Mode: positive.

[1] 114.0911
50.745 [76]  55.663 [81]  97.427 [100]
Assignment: Tentative composition C6H12NO+. This scan alone may not settle the call. Much of the strong signal is not assigned to this ion. The spectrum may be mixed. RT 13.9 min. Energy setting: 30.

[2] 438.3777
57.071 [31](C4H9+)  58.074 [6]  59.050 [15](C3H7O+)  71.086 [40](C5H11+)  72.089 [10]  73.065 [5](C4H9O+)  85.101 [41](C6H13+)  86.105 [12]  87.044 [10](C4H7O2+)  89.060 [100]  90.063 [17]  99.117 [6](C7H15+)  103.075 [6](C5H11O2+)  117.091 [5](C6H13O2+)  131.070 [5](C6H11O3+)  133.086 [47]  134.089 [14]  141.164 [9](C10H21+)  142.167 [5]  177.112 [11]  221.139 [5]  239.149 [5](C10H23O6+)  253.164 [10](C11H25O6+)  274.246 [5]  297.191 [5]  298.194 [7]  393.321 [24](C21H45O6+)  438.381 [33](C23H52NO6+ (precursor))
Assignment: Tentative composition C23H52NO6+. Estimated probability 0.61. The spectrum may be mixed. RT 13.9 min. Energy setting: 30.
Structure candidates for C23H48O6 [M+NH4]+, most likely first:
  2-[2-[2-[2-(2-tridecoxyethoxy)ethoxy]ethoxy]ethoxy]ethanol, CCCCCCCCCCCCCOCCOCCOCCOCCOCCO (43%)
  not listed (57%)

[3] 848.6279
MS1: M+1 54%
59.050 [100](C3H7O+)  87.044 [6](C4H7O2+)  89.060 [8](C4H9O2+ (*COC(C)CO))  99.080 [3]  115.075 [8](C6H11O2+)  117.091 [40](C6H13O2+)  133.086 [4]  175.133 [21](C9H19O3+)  233.175 [11](C12H25O4+)  291.217 [4]  848.630 [12](C42H90NO15+ (precursor))
Assignment: Likely CC(O)COC(C)COC(C)COC(C)COC(C)COC(C)COC(C)COC(C)COC(C)COC(C)COC(C)COC(C)COC(C)COC(C)CO (C42H86O15, [M+NH4]+). Class: Organooxygen compounds. Estimated probability 0.76. RT 13.9 min. Energy setting: 30.
Structure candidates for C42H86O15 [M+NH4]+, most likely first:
  CC(O)COC(C)COC(C)COC(C)COC(C)COC(C)COC(C)COC(C)COC(C)COC(C)COC(C)COC(C)COC(C)COC(C)CO (76%)
  not listed (24%)

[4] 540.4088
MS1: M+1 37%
57.034 [7](C3H5O+)  57.070 [9](C4H9+)  71.086 [11](C5H11+)  73.065 [3]  85.101 [11](C6H13+)  87.044 [5](C4H7O2+)  89.060 [23](C4H9O2+)  101.060 [100](C5H9O2+)  133.086 [9]  145.086 [6](C7H13O3+)  213.185 [7](C13H25O2+)  256.263 [6](C16H34NO+)  311.294 [5]  540.410 [39](C27H58NO9+ (precursor))
Assignment: Tentative composition C27H58NO9+. Estimated probability 0.59. RT 13.9 min. Energy setting: 30.
Structure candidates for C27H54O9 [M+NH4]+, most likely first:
  CCCCCCCCCCOCCOCCOCCOCCOCCOCCOCCOCC(C)=O (39%)
  not listed (61%)

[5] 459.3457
51.034 [5]  51.037 [16]  137.096 [4]  165.091 [100](C10H13O2+)  166.094 [4]  289.252 [3]  307.263 [4]  441.336 [3]
Assignment: C29H47O4+; most likely C29H46O4 as [M+H]+. No structure assigned. Estimated probability 0.87. The spectrum may be mixed. RT 13.9 min. Energy setting: 30.

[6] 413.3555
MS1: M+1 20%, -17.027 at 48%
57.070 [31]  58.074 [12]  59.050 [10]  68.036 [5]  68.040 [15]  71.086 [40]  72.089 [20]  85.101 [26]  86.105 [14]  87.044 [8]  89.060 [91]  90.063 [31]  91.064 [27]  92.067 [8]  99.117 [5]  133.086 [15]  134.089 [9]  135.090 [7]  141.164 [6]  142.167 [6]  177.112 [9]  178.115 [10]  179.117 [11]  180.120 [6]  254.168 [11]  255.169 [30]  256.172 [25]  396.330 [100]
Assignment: Losses from the precursor: NH3 to 396.330. By mass alone: 141.164 C10H21+, 99.117 C7H15+, 89.060 C4H9O2+, 87.044 C4H7O2+, 85.101 C6H13+, 71.086 C5H11+, 59.050 C3H7O+, 57.070 C4H9+. Commonly read as 89.060 (polyethylene glycol unit), though other structures fit. RT 13.9 min. Energy setting: 30.

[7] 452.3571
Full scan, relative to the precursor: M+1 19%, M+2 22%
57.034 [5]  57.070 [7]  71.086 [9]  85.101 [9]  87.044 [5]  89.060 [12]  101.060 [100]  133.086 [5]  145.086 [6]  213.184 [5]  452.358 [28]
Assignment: Formula candidates: C23H50NO7+ (score 0.61, explains 94%). If right, neutral C23H46O7, [M+NH4]+. Under C23H50NO7+: peaks explained: 213.184 C13H25O2+, 145.086 C7H13O3+, 101.060 C5H9O2+, 89.060 C4H9O2+, 87.044 C4H7O2+, 85.101 C6H13+, 71.086 C5H11+, 57.070 C4H9+, 57.034 C3H5O+. RT 13.9 min. Energy setting: 30.

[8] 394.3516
57.070 [26](C4H9+)  58.074 [7]  59.050 [11](C3H7O+)  71.086 [32](C5H11+)  72.089 [10]  85.101 [28](C6H13+)  86.105 [12]  87.044 [6](C4H7O2+)  89.060 [100]  90.063 [22]  99.117 [3]  103.075 [3]  107.070 [3]  133.086 [20]  134.089 [7]  141.164 [4](C10H21+)  142.167 [4]  147.102 [3]  177.112 [17]  178.115 [10]  195.122 [4]  209.138 [4]  236.157 [3]  253.164 [11]  254.168 [12]  349.295 [8](C19H41O5+)  394.356 [5](C21H48NO5+ (precursor))
Assignment: Tentative composition C21H48NO5+. This scan alone may not settle the call. Estimated probability 0.72. The spectrum may be mixed. RT 13.9 min. Energy setting: 30.
Structure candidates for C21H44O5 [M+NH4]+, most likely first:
  2-[2-[2-(2-tridecoxyethoxy)ethoxy]ethoxy]ethanol, CCCCCCCCCCCCCOCCOCCOCCOCCO (25%)
  not listed (75%)

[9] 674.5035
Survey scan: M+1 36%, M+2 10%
57.070 [50](C4H9+)  59.050 [18](C3H7O+)  71.086 [58](C5H11+)  73.065 [4]  85.101 [59](C6H13+)  87.044 [13](C4H7O2+)  89.060 [100](C4H9O2+)  99.117 [5](C7H15+)  103.075 [4](C5H11O2+)  117.091 [4](C6H13O2+)  131.070 [4]  133.086 [56]  141.164 [6](C10H21+)  177.112 [20](C8H17O4+)  221.138 [5](C10H21O5+)  459.280 [21](C20H43O11+)  499.311 [8]  657.477 [12](C33H69O12+)  674.504 [54](C33H72NO12+ (precursor))
Assignment: Tentatively CCCCCCCCCCCOCCOCCOCCOCCOCCOCCOCCOCCOCCOCCOCCO or a related isomer (C33H68O12, [M+NH4]+). Estimated probability 0.63. RT 13.9 min. Energy setting: 30.
Structure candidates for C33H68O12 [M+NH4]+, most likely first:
  CCCCCCCCCCCOCCOCCOCCOCCOCCOCCOCCOCCOCCOCCOCCO (63%)
  not listed (37%)

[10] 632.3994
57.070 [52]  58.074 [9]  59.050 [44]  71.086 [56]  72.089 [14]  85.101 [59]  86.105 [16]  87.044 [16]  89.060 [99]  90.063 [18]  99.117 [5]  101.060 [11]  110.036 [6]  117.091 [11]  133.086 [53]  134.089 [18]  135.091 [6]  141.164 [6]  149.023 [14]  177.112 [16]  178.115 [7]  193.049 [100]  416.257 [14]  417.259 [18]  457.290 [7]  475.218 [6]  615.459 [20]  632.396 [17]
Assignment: By mass alone: 141.164 C10H21+, 117.091 C6H13O2+, 101.060 C5H9O2+, 99.117 C7H15+, 89.060 C4H9O2+, 87.044 C4H7O2+, 85.101 C6H13+, 71.086 C5H11+, 59.050 C3H7O+, 57.070 C4H9+. Commonly read as 89.060 (polyethylene glycol unit), though other structures fit. The spectrum may be mixed. RT 13.9 min. Energy setting: 30.

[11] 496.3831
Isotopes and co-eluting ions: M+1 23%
57.034 [6](C3H5O+)  57.070 [7](C4H9+)  71.086 [9](C5H11+)  85.101 [9](C6H13+)  87.044 [4](C4H7O2+)  89.060 [19](C4H9O2+)  101.060 [100](C5H9O2+)  133.086 [7]  145.086 [7](C7H13O3+)  213.185 [8](C13H25O2+)  233.138 [4]  321.191 [3]  496.384 [35](C25H54NO8+ (precursor))
Assignment: C25H54NO8+; most likely C25H50O8 as [M+NH4]+. No structure assigned. Estimated probability 0.82. RT 13.9 min. Energy setting: 30.
Structure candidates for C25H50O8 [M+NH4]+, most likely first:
  CCCCCCCCCCOCCOCCOCCOCCOCCOCCOCC(C)=O (27%)
  CCCCCCCCCCOCCOCCOCCOCCOCCOCCC(=O)OCC (4%)
  not listed (69%)

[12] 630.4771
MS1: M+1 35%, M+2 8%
57.071 [53](C4H9+)  59.050 [16](C3H7O+)  71.086 [66](C5H11+)  73.065 [3]  85.101 [66](C6H13+)  87.044 [10](C4H7O2+)  89.060 [100](C4H9O2+)  99.117 [6](C7H15+)  103.075 [5](C5H11O2+)  117.091 [4]  131.070 [4]  133.086 [58]  141.164 [8](C10H21+)  175.096 [3]  177.112 [20](C8H17O4+)  221.138 [6](C10H21O5+)  397.243 [4]  415.254 [26](C18H39O10+)  455.285 [9]  473.296 [4]  613.452 [16](C31H65O11+)  630.479 [51](C31H68NO11+ (precursor))
Assignment: Tentatively CCCCCCCCCCCOCCOCCOCCOCCOCCOCCOCCOCCOCCOCCO or a related isomer (C31H64O11, [M+NH4]+). Class: Organooxygen compounds. Estimated probability 0.58. RT 13.9 min. Energy setting: 30.
Structure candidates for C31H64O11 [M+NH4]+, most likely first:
  CCCCCCCCCCCOCCOCCOCCOCCOCCOCCOCCOCCOCCOCCO (58%)
  not listed (42%)

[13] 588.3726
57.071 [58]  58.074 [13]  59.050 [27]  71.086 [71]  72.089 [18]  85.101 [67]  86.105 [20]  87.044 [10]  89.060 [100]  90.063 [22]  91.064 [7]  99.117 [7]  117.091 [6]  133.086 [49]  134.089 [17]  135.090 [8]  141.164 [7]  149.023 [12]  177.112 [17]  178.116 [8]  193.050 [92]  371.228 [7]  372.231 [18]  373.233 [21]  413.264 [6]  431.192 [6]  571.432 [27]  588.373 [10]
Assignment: By mass alone: 141.164 C10H21+, 117.091 C6H13O2+, 99.117 C7H15+, 89.060 C4H9O2+, 87.044 C4H7O2+, 85.101 C6H13+, 71.086 C5H11+, 59.050 C3H7O+, 57.071 C4H9+. Commonly read as 89.060 (polyethylene glycol unit), though other structures fit. The spectrum may be mixed. RT 13.9 min. Energy setting: 30.

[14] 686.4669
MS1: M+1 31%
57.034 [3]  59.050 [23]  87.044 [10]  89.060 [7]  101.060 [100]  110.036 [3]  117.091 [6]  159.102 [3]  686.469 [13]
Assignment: By mass alone: 117.091 C6H13O2+, 101.060 C5H9O2+, 89.060 C4H9O2+, 87.044 C4H7O2+, 59.050 C3H7O+. Formula candidates: C33H68NO13+ (score 0.40, explains 97%). RT 13.9 min. Energy setting: 30.

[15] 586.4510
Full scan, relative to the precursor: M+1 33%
57.071 [59](C4H9+)  59.050 [14](C3H7O+)  71.086 [72](C5H11+)  85.101 [76](C6H13+)  87.044 [8](C4H7O2+)  89.060 [100](C4H9O2+)  99.117 [8](C7H15+)  103.075 [5](C5H11O2+)  131.070 [3]  133.086 [67]  141.164 [10](C10H21+)  175.097 [3]  177.112 [26](C8H17O4+)  221.139 [7](C10H21O5+)  265.165 [4]  283.175 [4](C12H27O7+)  327.202 [3]  353.217 [6]  371.228 [39](C16H35O9+)  372.231 [3]  411.259 [12]  429.269 [8](C19H41O10+)  569.426 [25](C29H61O10+)  570.429 [4]  586.452 [59](C29H64NO10+ (precursor))
Assignment: Tentatively CCCCCCCCCCCOCCOCCOCCOCCOCCOCCOCCOCCOCCO or a related isomer (C29H60O10, [M+NH4]+). Estimated probability 0.60. RT 13.9 min. Energy setting: 30.
Structure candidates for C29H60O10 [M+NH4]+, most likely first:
  CCCCCCCCCCCOCCOCCOCCOCCOCCOCCOCCOCCOCCO (60%)
  not listed (40%)

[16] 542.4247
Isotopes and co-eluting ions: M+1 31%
57.070 [64](C4H9+)  59.050 [12](C3H7O+)  69.070 [3]  71.086 [80](C5H11+)  85.101 [79](C6H13+)  87.044 [7](C4H7O2+)  89.060 [100](C4H9O2+)  99.117 [8](C7H15+)  103.075 [6](C5H11O2+)  133.086 [66]  141.164 [11](C10H21+)  177.112 [22](C8H17O4+)  221.138 [8](C10H21O5+)  283.175 [4]  309.191 [5]  327.201 [39](C14H31O8+)  367.233 [12]  385.243 [11](C17H37O9+)  525.399 [29](C27H57O9+)  526.403 [4]  542.426 [39](C27H60NO9+ (precursor))
Assignment: Tentatively CCCCCCCCCCOCC(C)OCCOCCOCCOCCOCCOCCOCCO or a related isomer (C27H56O9, [M+NH4]+). Estimated probability 0.52. RT 13.9 min. Energy setting: 30.
Structure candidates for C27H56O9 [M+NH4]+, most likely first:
  CCCCCCCCCCOCC(C)OCCOCCOCCOCCOCCOCCOCCO (39%)
  CCCCCCCCCCOCCCOCCOCCOCCOCCOCCOCCOCCO (in silico) (4%)
  CCCCCCCCCCCOCCOCCOCCOCCOCCOCCOCCOCCO (3%)
  not listed (54%)

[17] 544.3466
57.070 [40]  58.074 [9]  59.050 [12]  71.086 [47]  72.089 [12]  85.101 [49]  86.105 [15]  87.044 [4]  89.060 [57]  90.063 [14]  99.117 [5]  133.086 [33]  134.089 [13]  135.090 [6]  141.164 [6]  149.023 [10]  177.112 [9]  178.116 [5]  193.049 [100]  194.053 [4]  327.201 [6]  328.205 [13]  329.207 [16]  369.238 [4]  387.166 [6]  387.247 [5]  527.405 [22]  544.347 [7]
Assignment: By mass alone: 141.164 C10H21+, 89.060 C4H9O2+, 85.101 C6H13+, 71.086 C5H11+, 59.050 C3H7O+, 57.070 C4H9+. Commonly read as 89.060 (polyethylene glycol unit), though other structures fit. The spectrum may be mixed. RT 13.9 min. Energy setting: 30.

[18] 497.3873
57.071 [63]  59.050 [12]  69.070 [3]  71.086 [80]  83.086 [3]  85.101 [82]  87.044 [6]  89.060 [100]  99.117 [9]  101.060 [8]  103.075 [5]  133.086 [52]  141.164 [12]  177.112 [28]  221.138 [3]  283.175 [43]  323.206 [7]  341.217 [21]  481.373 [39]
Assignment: C25H54NO8+; most likely C25H50O8 as [M+NH4]+. No structure assigned. The selected precursor is its M+1 isotope peak. Estimated probability 0.75. RT 14.0 min. Energy setting: 30.

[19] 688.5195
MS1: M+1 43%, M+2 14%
57.034 [6](C3H5O+)  57.071 [34](C4H9+)  59.050 [40](C3H7O+)  71.086 [41](C5H11+)  73.029 [7](C3H5O2+)  73.065 [12](C4H9O+)  83.086 [5](C6H11+)  85.101 [42](C6H13+)  87.044 [28](C4H7O2+)  89.060 [100](C4H9O2+)  99.117 [6](C7H15+)  101.060 [10](C5H9O2+)  110.036 [5]  117.091 [23](C6H13O2+)  131.070 [5](C6H11O3+)  133.086 [35]  141.164 [9](C10H21+)  161.117 [6](C8H17O3+)  175.133 [5](C9H19O3+)  177.112 [13](C8H17O4+)  193.049 [3]  221.139 [9](C10H21O5+)  273.242 [10](C16H33O3+)  283.176 [4]  555.412 [6](C28H59O10+)  671.493 [12](C34H71O12+)  688.521 [49](C34H74NO12+ (precursor))
Assignment: Tentatively CCCCCCCCCCCCOCCOCCOCCOCCOCCOCCOCCOCCOCCOCCOCCO or a related isomer (C34H70O12, [M+NH4]+). Estimated probability 0.54. RT 14.0 min. Energy setting: 30.
Structure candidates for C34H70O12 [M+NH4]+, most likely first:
  CCCCCCCCCCCCOCCOCCOCCOCCOCCOCCOCCOCCOCCOCCOCCO (54%)
  not listed (46%)

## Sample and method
MS platform: Thermo Scientific Q Exactive Plus
Repository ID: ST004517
